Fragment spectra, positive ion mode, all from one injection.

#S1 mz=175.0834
50.0134 24
51.0226 100 C4H3+
52.0176 11 C3H2N+
52.0298 13
53.0388 14 C4H5+
58.9581 11
60.9854 23
62.0131 19
62.9781 11
64.0280 12
65.0383 23 C5H5+
72.9352 21
77.0347 30
78.0346 15 C5H4N+ loss of C3H8NNaO
79.0422 28
80.0504 15 C5H6N+ loss of C3H6NNaO
89.0380 34 C7H5+ loss of CH7N2NaO
91.0542 16 C7H7+ loss of CH5N2NaO
103.0394 12
104.0495 35 C7H6N+ loss of CH6NNaO
115.0383 19
131.0574 12 C6H8N2Na+ loss of C2H4O
Interpretation: Ion formula probably C8H12N2NaO+. This ion alone may not settle the call. tR 0.7 min.

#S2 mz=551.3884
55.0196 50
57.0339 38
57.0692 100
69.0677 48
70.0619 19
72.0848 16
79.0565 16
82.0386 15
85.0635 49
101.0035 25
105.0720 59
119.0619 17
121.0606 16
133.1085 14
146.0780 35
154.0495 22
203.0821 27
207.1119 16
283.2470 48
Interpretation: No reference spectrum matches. No formula scored well. Small ions: 57.0692 C4H9+, 57.0339 C3H5O+. tR 1.6 min.

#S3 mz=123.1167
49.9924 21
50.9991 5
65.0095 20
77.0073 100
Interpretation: Ion formula probably C9H15+. Some main peaks are unassigned, so the spectrum may be mixed. tR 2.4 min.

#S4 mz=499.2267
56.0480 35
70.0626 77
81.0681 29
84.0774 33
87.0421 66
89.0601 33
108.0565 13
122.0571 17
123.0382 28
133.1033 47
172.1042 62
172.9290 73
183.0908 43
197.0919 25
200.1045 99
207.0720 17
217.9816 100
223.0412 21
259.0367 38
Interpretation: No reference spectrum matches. No formula scored well. Small ions: 89.0601 C4H9O2+, 87.0421 C4H7O2+, 56.0480 C3H6N+. Commonly read as 89.0601 (polyethylene glycol unit), though other structures fit. tR 1.3 min.

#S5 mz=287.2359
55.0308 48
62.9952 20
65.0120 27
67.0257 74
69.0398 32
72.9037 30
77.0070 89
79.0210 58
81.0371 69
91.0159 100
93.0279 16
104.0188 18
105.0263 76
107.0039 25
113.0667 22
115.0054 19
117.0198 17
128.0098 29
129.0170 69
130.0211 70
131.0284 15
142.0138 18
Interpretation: Ion formula probably C20H31O+. Some main peaks are unassigned, so the spectrum may be mixed. tR 1.4 min.

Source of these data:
Sample origin: Antarctic bacteria
Acquired on: Agilent QTOF
Study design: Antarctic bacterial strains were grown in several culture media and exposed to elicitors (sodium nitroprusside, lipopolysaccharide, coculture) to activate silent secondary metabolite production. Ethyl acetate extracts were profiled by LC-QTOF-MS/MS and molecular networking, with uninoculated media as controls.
Sample metadata: treatment: sodium nitroprusside (SNP)
Title: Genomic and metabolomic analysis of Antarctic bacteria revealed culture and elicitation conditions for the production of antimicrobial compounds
Keywords: Metabolome, Antarctic, Bacteria
